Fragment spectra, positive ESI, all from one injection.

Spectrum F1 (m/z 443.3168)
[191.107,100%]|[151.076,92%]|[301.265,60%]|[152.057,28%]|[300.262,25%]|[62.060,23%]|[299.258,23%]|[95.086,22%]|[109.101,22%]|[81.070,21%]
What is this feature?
Ion formula probably C28H43O4+. This scan alone may not settle the call. RT = 284 s.
Chance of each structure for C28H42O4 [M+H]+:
  CC(=CCCC1(C)CCc2c(C)c(O)cc(C)c2O1)CCC=C(C)CCCC(C)C(=O)O 0.07
  CC(=CCCC1(C)CCc2cc(O)c(C)c(C)c2O1)CCC=C(C)CCCC(C)C(=O)O (in silico) 0.06
  COC(=O)C(C)CCCC(C)=CCCC(C)=CCCC1(C)CCc2cc(O)cc(C)c2O1 0.05
  COc1cc(C)c2c(c1)CCC(C)(CCC=C(C)CCC=C(C)CCCC(C)C(=O)O)O2 0.04
  other 0.78
Peak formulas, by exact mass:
  m/z 299.258 C18H35O3+ (C10H8O lost)
  m/z 191.107 C12H15O2+
  m/z 151.076 C9H11O2+
  m/z 109.101 C8H13+
  m/z 95.086 C7H11+
  m/z 81.070 C6H9+

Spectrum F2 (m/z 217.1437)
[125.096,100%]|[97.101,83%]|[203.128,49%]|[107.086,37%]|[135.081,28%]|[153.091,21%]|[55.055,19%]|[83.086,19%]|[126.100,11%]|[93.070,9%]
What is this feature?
[M+H]+ of C11H20O4, probably Dimethyl azelate, COC(=O)CCCCCCCC(=O)OC. Likely class: Fatty Acyls. RT = 266 s.
Chance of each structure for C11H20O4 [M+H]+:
  Dimethyl azelate, COC(=O)CCCCCCCC(=O)OC 0.70
  10-Methoxy-10-oxodecanoic acid, COC(=O)CCCCCCCCC(=O)O 0.04
  other 0.26
Peak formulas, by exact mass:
  m/z 203.128 C10H19O4+ (CH2 lost)
  m/z 153.091 C9H13O2+ (C2H8O2 lost)
  m/z 135.081 C9H11O+ (C2H10O3 lost)
  m/z 125.096 C8H13O+ (C3H8O3 lost)
  m/z 107.086 C8H11+ (C3H10O4 lost)
  m/z 97.101 C7H13+ (C4H8O4 lost)
  m/z 93.070 C7H9+ (C4H12O4 lost)
  m/z 83.086 C6H11+ (C5H10O4 lost)
  m/z 55.055 C4H7+ (C7H14O4 lost)

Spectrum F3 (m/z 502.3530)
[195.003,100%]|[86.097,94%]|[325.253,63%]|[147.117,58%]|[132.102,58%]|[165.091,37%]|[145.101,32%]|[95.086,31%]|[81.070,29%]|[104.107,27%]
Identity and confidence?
C30H48NO5+; most likely C30H47NO5 as [M+H]+. No structure assigned. Likely class: Steroids and steroid derivatives. RT = 287 s.
Peak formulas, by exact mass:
  m/z 325.253 C23H33O+ (C7H15NO4 lost)
  m/z 165.091 C10H13O2+
  m/z 147.117 C11H15+
  m/z 145.101 C11H13+
  m/z 132.102 C6H14NO2+
  m/z 104.107 C5H14NO+
  m/z 95.086 C7H11+
  m/z 86.097 C5H12N+
  m/z 81.070 C6H9+

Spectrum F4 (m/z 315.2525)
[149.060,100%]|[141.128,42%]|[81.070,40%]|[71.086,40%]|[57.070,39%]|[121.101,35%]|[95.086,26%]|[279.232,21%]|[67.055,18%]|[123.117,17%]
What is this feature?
C18H35O4+; most likely C18H34O4 as [M+H]+. No structure assigned. RT = 311 s.
Peak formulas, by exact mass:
  m/z 279.232 C18H31O2+ (2 H2O lost)
  m/z 141.128 C9H17O+ (C9H18O3 lost)
  m/z 123.117 C9H15+ (C9H20O4 lost)
  m/z 95.086 C7H11+
  m/z 81.070 C6H9+
  m/z 71.086 C5H11+
  m/z 67.055 C5H7+
  m/z 57.070 C4H9+

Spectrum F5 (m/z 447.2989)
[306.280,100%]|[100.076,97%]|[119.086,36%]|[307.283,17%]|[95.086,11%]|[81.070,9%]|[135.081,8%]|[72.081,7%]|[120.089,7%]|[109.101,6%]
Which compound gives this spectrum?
Precursor loses C2H8NO4P to 306.280. By mass alone: 135.081 C9H11O+, 119.086 C9H11+, 109.101 C8H13+, 100.076 C5H10NO+, 95.086 C7H11+, 81.070 C6H9+, 72.081 C4H10N+. RT = 279 s

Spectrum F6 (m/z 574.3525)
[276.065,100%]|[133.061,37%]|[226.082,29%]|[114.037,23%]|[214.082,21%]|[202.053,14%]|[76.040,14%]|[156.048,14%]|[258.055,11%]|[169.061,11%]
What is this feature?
By mass alone: 169.061 C7H9N2O3+, 76.040 C2H6NO2+. RT = 360 s

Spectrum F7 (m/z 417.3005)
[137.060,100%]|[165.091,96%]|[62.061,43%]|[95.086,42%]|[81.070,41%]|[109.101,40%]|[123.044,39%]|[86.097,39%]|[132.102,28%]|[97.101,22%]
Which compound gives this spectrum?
By mass alone: 165.091 C10H13O2+, 137.060 C8H9O2+, 132.102 C6H14NO2+, 123.044 C7H7O2+, 109.101 C8H13+, 97.101 C7H13+, 95.086 C7H11+, 86.097 C5H12N+, 81.070 C6H9+, 62.061 C2H8NO+. RT = 348 s

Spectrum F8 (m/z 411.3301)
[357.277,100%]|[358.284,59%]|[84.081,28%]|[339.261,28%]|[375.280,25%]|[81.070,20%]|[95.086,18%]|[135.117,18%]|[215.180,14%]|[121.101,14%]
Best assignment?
Composition C24H44NO4+; not identified further. The selected precursor is its M+1 isotope peak. RT = 287 s

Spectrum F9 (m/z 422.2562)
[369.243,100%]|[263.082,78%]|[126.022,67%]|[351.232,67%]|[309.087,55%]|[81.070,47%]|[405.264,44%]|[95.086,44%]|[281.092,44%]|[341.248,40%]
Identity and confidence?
By mass alone: 95.086 C7H11+, 81.070 C6H9+. RT = 258 s

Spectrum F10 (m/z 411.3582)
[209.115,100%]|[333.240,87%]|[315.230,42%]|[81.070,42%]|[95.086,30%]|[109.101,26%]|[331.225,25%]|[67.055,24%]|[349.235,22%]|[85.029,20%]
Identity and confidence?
By mass alone: 109.101 C8H13+, 95.086 C7H11+, 85.029 C4H5O2+, 81.070 C6H9+, 67.055 C5H7+. RT = 255 s

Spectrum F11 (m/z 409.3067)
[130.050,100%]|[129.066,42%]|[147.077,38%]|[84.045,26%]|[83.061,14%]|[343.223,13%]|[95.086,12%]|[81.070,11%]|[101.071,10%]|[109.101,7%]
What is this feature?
Tentatively the lipid FA 18:2 amide of glutamine (C23H40N2O4, [M+H]+). RT = 320 s.
Peak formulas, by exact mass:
  m/z 147.077 C5H11N2O3+
  m/z 130.050 C5H8NO3+
  m/z 129.066 C5H9N2O2+
  m/z 109.101 C8H13+
  m/z 101.071 C4H9N2O+
  m/z 95.086 C7H11+
  m/z 84.045 C4H6NO+
  m/z 83.061 C4H7N2+
  m/z 81.070 C6H9+

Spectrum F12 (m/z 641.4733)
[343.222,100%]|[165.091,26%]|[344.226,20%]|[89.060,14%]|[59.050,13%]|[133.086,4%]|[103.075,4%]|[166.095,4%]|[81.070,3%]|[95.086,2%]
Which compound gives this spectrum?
By mass alone: 165.091 C10H13O2+, 89.060 C4H9O2+, 59.050 C3H7O+. Ranked ion formulas (unconfirmed): C35H65N2O8+ (100% of fragment height). RT = 357 s

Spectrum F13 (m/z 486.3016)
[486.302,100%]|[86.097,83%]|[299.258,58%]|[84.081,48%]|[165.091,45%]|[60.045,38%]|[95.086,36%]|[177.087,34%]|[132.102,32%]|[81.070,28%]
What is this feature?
By mass alone: 165.091 C10H13O2+, 132.102 C6H14NO2+, 95.086 C7H11+, 86.097 C5H12N+, 84.081 C5H10N+, 81.070 C6H9+, 60.045 C2H6NO+. Ranked ion formulas (unconfirmed): C32H40NO3+ (91% of fragment height). RT = 299 s

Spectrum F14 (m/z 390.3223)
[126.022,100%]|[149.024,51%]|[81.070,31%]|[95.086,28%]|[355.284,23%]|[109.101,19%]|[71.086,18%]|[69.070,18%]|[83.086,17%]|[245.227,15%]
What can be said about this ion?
C21H44NO5+; most likely C21H40O5 as [M+NH4]+. No structure assigned. This scan alone may not settle the call. RT = 336 s.
Peak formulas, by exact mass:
  m/z 355.284 C21H39O4+ (H2O + NH3 lost)
  m/z 245.227 C18H29+ (C3H15NO5 lost)
  m/z 109.101 C8H13+
  m/z 95.086 C7H11+
  m/z 83.086 C6H11+
  m/z 81.070 C6H9+
  m/z 71.086 C5H11+
  m/z 69.070 C5H9+

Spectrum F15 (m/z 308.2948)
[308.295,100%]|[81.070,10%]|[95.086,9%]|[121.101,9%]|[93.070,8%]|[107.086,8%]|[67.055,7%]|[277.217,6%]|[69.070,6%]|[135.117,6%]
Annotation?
Tentatively the lipid FA 20:2 amide (C20H37NO, [M+H]+). This scan alone may not settle the call. RT = 306 s.
Peak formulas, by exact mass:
  m/z 308.295 precursor
  m/z 135.117 C10H15+ (C10H23NO lost)
  m/z 107.086 C8H11+
  m/z 95.086 C7H11+
  m/z 93.070 C7H9+
  m/z 81.070 C6H9+
  m/z 69.070 C5H9+
  m/z 67.055 C5H7+

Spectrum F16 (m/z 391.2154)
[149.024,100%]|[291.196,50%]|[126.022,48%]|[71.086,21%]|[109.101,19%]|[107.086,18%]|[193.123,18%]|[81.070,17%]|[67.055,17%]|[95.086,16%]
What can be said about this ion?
Ion formula probably C19H35O6S+. This ion alone may not settle the call. RT = 332 s.
Peak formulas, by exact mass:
  m/z 291.196 C18H27O3+ (CH8O3S lost)
  m/z 193.123 C12H17O2+ (C7H18O4S lost)
  m/z 149.024 C8H5O3+
  m/z 109.101 C8H13+
  m/z 107.086 C8H11+
  m/z 95.086 C7H11+
  m/z 81.070 C6H9+
  m/z 71.086 C5H11+
  m/z 67.055 C5H7+

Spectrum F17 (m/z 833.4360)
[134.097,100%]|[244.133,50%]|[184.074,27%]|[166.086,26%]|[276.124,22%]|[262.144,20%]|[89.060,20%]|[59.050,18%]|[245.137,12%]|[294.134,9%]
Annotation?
By mass alone: 166.086 C9H12NO2+, 134.097 C9H12N+, 89.060 C4H9O2+, 59.050 C3H7O+. RT = 333 s

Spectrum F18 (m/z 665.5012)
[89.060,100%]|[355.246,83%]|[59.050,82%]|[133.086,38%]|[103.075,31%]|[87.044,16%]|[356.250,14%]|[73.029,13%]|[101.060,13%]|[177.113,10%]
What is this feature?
By mass alone: 103.075 C5H11O2+, 101.060 C5H9O2+, 89.060 C4H9O2+, 87.044 C4H7O2+, 73.029 C3H5O2+, 59.050 C3H7O+. RT = 359 s

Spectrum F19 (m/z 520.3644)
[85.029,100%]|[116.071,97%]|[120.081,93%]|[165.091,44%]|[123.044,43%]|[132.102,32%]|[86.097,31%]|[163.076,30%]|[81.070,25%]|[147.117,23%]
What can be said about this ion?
C30H50NO6+; most likely C30H49NO6 as [M+H]+. No structure assigned. This scan alone may not settle the call. RT = 270 s.
Chance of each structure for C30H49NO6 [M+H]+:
  C[N+](C)(C)CC(CC(=O)[O-])OC(=O)CCCCCC=CCCCCCCCCCc1cc(O)cc(O)c1 (in silico) 0.13
  other 0.87
Peak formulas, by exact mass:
  m/z 165.091 C10H13O2+
  m/z 163.076 C10H11O2+
  m/z 147.117 C11H15+
  m/z 132.102 C6H14NO2+
  m/z 123.044 C7H7O2+
  m/z 120.081 C8H10N+
  m/z 116.071 C5H10NO2+
  m/z 86.097 C5H12N+
  m/z 85.029 C4H5O2+
  m/z 81.070 C6H9+

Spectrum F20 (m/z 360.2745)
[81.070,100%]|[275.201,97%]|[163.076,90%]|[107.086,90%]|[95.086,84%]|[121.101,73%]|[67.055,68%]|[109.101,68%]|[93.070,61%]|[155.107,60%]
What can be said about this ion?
C19H38NO5+; most likely C19H34O5 as [M+NH4]+. No structure assigned. RT = 246 s.
Peak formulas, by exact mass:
  m/z 275.201 C18H27O2+ (CH11NO3 lost)
  m/z 163.076 C10H11O2+ (C9H27NO3 lost)
  m/z 155.107 C9H15O2+
  m/z 109.101 C8H13+
  m/z 107.086 C8H11+
  m/z 95.086 C7H11+
  m/z 93.070 C7H9+
  m/z 81.070 C6H9+
  m/z 67.055 C5H7+

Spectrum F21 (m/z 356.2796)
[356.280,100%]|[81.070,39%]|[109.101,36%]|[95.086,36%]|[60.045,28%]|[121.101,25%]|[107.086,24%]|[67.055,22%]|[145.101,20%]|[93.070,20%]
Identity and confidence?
C20H38NO4+; most likely C20H37NO4 as [M+H]+. No structure assigned. RT = 268 s.
Peak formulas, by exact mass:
  m/z 356.280 precursor
  m/z 145.101 C11H13+
  m/z 109.101 C8H13+
  m/z 107.086 C8H11+
  m/z 95.086 C7H11+
  m/z 93.070 C7H9+
  m/z 81.070 C6H9+
  m/z 67.055 C5H7+
  m/z 60.045 C2H6NO+

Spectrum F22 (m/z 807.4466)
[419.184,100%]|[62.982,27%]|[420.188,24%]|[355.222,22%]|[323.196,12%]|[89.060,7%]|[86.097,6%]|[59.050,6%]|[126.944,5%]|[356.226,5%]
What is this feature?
By mass alone: 89.060 C4H9O2+, 86.097 C5H12N+. RT = 277 s

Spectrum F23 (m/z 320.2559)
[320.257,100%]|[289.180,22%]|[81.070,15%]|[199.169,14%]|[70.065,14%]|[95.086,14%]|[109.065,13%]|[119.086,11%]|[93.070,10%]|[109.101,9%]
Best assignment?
Ion formula probably C18H35NNaO2+. This ion alone may not settle the call. RT = 289 s.
Peak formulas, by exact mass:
  m/z 320.257 precursor
  m/z 199.169 C12H23O2+ (C6H12NNa lost)
  m/z 119.086 C9H11+
  m/z 109.101 C8H13+
  m/z 109.065 C7H9O+
  m/z 95.086 C7H11+
  m/z 93.070 C7H9+
  m/z 81.070 C6H9+
  m/z 70.065 C4H8N+

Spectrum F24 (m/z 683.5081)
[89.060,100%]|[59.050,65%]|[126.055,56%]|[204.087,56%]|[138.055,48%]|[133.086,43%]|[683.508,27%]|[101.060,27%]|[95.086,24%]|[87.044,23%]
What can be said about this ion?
Ion formula probably C37H72NaO9+. This ion alone may not settle the call. RT = 317 s.
Peak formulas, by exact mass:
  m/z 683.508 precursor
  m/z 101.060 C5H9O2+
  m/z 95.086 C7H11+
  m/z 87.044 C4H7O2+
  m/z 59.050 C3H7O+

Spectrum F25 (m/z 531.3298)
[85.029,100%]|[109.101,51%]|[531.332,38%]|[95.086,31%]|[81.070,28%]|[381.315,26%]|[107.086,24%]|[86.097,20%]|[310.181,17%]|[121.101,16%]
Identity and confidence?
By mass alone: 109.101 C8H13+, 107.086 C8H11+, 95.086 C7H11+, 86.097 C5H12N+, 85.029 C4H5O2+, 81.070 C6H9+. RT = 243 s

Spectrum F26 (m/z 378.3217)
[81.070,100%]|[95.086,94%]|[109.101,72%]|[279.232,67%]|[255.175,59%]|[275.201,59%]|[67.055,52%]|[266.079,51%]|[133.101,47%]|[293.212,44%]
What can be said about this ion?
Ion formula probably C20H44NO5+. This spectrum alone may not be enough to confirm it. RT = 254 s.
Peak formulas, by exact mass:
  m/z 279.232 C18H31O2+ (C2H13NO3 lost)
  m/z 109.101 C8H13+
  m/z 95.086 C7H11+
  m/z 81.070 C6H9+
  m/z 67.055 C5H7+

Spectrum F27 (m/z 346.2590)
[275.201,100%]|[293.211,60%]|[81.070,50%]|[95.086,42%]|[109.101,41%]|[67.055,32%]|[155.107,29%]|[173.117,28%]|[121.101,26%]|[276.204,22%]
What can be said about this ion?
Tentatively the lipid FA 18:2;O3 (C18H32O5, [M+NH4]+). RT = 260 s.
Peak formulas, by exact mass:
  m/z 293.211 C18H29O3+ (2 H2O + NH3 lost)
  m/z 275.201 C18H27O2+ (H9NO3 lost)
  m/z 173.117 C9H17O3+ (C9H19NO2 lost)
  m/z 155.107 C9H15O2+ (C9H21NO3 lost)
  m/z 109.101 C8H13+
  m/z 95.086 C7H11+
  m/z 81.070 C6H9+
  m/z 67.055 C5H7+

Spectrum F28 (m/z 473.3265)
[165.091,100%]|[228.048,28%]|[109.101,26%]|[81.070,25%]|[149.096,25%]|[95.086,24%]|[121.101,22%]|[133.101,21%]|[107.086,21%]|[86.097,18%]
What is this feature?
By mass alone: 165.091 C10H13O2+, 149.096 C10H13O+, 109.101 C8H13+, 107.086 C8H11+, 95.086 C7H11+, 86.097 C5H12N+, 81.070 C6H9+. RT = 243 s

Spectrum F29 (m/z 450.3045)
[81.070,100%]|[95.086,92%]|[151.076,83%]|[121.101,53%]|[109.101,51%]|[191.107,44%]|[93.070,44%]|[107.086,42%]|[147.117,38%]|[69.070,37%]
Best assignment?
Ranked ion formulas (unconfirmed): C26H44NO3S+ (96% of fragment height). Under C26H44NO3S+: fragments: 191.107 C12H15O2+, 151.076 C9H11O2+, 147.117 C11H15+, 109.101 C8H13+, 107.086 C8H11+, 95.086 C7H11+, 93.070 C7H9+, 81.070 C6H9+, 69.070 C5H9+. RT = 259 s

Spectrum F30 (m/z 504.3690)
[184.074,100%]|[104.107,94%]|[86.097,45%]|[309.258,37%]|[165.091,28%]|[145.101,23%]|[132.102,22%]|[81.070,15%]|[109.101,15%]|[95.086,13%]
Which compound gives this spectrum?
Ranked ion formulas (unconfirmed): C30H50NO5+ (93% of fragment height). Under C30H50NO5+: main product ions: 309.258 C23H33+, 165.091 C10H13O2+, 145.101 C11H13+, 132.102 C6H14NO2+, 109.101 C8H13+, 104.107 C5H14NO+, 95.086 C7H11+, 86.097 C5H12N+, 81.070 C6H9+. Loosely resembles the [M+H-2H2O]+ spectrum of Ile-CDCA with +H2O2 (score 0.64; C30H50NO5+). RT = 280 s

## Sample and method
Organism or sample type: Mus musculus
Instrument: Q Exactive
Method: C18 positive mode DDA Q Exactive
Material: feces
Dataset: Maternal Infant Mouse Antibiotics
Accession: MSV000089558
